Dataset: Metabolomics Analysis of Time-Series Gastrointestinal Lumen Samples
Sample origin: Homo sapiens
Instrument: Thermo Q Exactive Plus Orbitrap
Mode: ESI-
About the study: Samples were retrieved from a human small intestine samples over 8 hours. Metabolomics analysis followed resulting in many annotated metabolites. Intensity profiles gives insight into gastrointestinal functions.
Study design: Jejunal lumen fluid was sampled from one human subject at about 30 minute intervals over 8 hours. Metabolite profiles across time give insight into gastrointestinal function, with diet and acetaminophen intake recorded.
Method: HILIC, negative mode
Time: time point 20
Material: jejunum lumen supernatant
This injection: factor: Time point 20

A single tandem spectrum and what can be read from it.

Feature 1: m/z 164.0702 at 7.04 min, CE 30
72.007 (298) (C2H2NO2-)
74.921 (40)
123.136 (38)
147.044 (1000) (C9H7O2-)
164.070 (602) (precursor)
Interpretation: [M-H]- of C9H11NO2, probably Phenylalanine, NC(Cc1ccccc1)C(=O)O. Class: Carboxylic acids and derivatives. Estimated probability 0.83.
Chance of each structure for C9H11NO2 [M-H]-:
Phenylalanine, NC(Cc1ccccc1)C(=O)O: 0.83
not listed: 0.17
